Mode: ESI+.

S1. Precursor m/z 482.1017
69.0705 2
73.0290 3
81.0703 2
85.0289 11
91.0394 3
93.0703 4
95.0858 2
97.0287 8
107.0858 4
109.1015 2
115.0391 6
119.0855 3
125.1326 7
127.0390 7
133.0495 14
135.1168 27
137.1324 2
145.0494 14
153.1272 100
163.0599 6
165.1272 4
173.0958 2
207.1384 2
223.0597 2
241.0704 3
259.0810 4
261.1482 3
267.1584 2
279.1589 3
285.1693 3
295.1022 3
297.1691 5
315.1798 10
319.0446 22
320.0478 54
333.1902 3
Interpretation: Tentative composition C21H21O13+. What was isolated is the M+1 isotope of that ion. RT = 4.2 min

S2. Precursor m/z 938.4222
69.0342 6 C4H5O+
73.0291 10 C3H5O2+
85.0289 25 C4H5O2+
95.0859 4 C7H11+
97.0288 20 C5H5O2+
111.0443 14 C6H7O2+
115.0390 25 C5H7O3+
121.1012 11 C9H13+
127.0391 14 C6H7O3+
133.0495 43 C5H9O4+
145.0495 33 C6H9O4+
149.0963 20 C10H13O+
150.0766 4 C5H12NO4+
163.0601 14 C6H11O5+
167.1066 100 C10H15O2+
223.0601 5 C11H11O5+
241.0712 7 C11H13O6+
259.0807 12 C11H15O7+
281.1376 8 C15H21O5+
295.1028 9 C11H19O9+
311.1486 7 C16H23O6+
329.1588 13 C16H25O7+
517.8401 3
Interpretation: Likely formula C42H64O22 ([M+NH4]+, ion C42H68NO22+). (p = 0.77). RT = 5.2 min

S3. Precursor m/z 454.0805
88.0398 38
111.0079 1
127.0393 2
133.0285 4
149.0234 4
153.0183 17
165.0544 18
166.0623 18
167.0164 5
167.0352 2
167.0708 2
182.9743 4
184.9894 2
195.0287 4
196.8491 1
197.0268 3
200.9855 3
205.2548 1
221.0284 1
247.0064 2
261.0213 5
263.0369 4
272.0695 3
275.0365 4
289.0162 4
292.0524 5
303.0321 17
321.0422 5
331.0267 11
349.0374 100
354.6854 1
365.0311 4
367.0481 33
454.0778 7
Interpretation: Tentative formulas, best first: C19H20NO10S+ (score 0.65, explains 97%). Assuming C19H20NO10S+: main product ions: 367.0481 C16H15O8S+, 365.0311 C16H13O8S+, 349.0374 C16H13O7S+, 331.0267 C16H11O6S+, 321.0422 C15H13O6S+, 303.0321 C15H11O5S+, 261.0213 C13H9O4S+, 195.0287 C9H7O5+, 167.0164 C8H7O2S+, 165.0544 C9H9O3+, 153.0183 C7H5O4+, 149.0234 C8H5O3+, 133.0285 C8H5O2+. RT = 4.0 min

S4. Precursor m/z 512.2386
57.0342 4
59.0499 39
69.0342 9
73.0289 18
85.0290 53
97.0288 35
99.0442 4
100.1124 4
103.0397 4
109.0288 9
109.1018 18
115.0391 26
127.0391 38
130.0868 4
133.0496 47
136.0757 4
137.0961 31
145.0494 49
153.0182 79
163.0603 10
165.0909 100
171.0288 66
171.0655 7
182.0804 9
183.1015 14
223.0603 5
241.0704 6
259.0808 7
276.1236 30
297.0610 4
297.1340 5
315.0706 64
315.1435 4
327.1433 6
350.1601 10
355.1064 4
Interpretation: Fragments with one fitting formula: 127.0391 C6H7O3+, 115.0391 C5H7O3+, 109.1018 C8H13+, 109.0288 C6H5O2+, 97.0288 C5H5O2+, 85.0290 C4H5O2+, 73.0289 C3H5O2+, 69.0342 C4H5O+, 59.0499 C3H7O+. Tentative formulas, best first: C27H34N3O7+ (score 0.36, explains 93%). RT = 1.9 min

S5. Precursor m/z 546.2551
55.9847 2
85.0652 7 C5H9O+
118.9168 2
133.1010 6 C10H13+
145.8402 2
151.1117 12 C10H15O+
161.1117 2
163.0388 100 C9H7O3+
169.1220 18 C10H17O2+
187.1328 48 C10H19O3+
334.7688 3
334.8068 8
334.8679 3
349.1660 3
Interpretation: Tentative composition C25H40NO12+. (p = 0.87). RT = 5.1 min

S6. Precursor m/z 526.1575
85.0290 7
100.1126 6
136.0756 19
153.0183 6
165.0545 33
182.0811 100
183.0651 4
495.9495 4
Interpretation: Fragments with one fitting formula: 100.1126 C6H14N+, 85.0290 C4H5O2+. Tentative formulas, best first: C23H28NO13+ (score 0.47, explains 94%). RT = 1.9 min

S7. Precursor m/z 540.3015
85.0291 7 C4H5O2+
109.1017 5 C8H13+
125.0964 9 C8H13O+
127.8622 5
131.0739 5
133.0494 6 C5H9O4+
133.1011 5 C10H13+
137.0964 9 C9H13O+
149.0887 6
175.1482 77 C13H19+
193.1585 57 C13H21O+
197.2150 6
211.1689 9 C13H23O2+
219.1015 100 C13H15O3+
280.0179 5
446.8109 6
523.3611 6
534.2497 6
Interpretation: Tentative composition C24H46NO12+. (p = 0.80). RT = 3.5 min.
Structure candidates for C24H42O12 [M+NH4]+, most likely first: Crotonionoside C, CC(O)C=CC1(O)C(C)CC(OC2OC(CO)C(O)C(O)C2OC2OCC(O)(CO)C2O)CC1(C)C (8%); CC(C=CC1(O)C(C)CC(O)CC1(C)C)OC1OC(COC2OCC(O)(CO)C2O)C(O)C(O)C1O (5%); CC(O)C=CC1(O)C(C)CC(OC2OC(COC3OCC(O)C(O)C3O)C(O)C(O)C2O)CC1(C)C (4%); none of these (83%)

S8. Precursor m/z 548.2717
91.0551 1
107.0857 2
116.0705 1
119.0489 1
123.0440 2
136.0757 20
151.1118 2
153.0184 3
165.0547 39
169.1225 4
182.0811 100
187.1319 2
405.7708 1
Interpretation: Tentative formulas, best first: C25H42NO12+ (score 0.51, explains 93%). The first would be C25H38O12 as [M+NH4]+. Assuming C25H42NO12+: fragments: 182.0811 C9H12NO3+, 169.1225 C10H17O2+, 165.0547 C9H9O3+. RT = 1.9 min

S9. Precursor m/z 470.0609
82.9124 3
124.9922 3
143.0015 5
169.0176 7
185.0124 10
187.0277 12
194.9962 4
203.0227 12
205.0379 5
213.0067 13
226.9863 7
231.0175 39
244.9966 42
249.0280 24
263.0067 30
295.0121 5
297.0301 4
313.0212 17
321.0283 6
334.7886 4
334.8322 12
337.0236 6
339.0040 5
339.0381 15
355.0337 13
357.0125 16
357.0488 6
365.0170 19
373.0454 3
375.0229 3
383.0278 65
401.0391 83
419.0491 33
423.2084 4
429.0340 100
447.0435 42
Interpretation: Tentative formulas, best first: C15H22NO12P2+ (score 0.10, explains 90%). RT = 2.3 min

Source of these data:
Source: Rhus aromatica
Acquired on: Orbitrap Fusion
Material: stem
Setting: botanical garden, adult live plants
Project: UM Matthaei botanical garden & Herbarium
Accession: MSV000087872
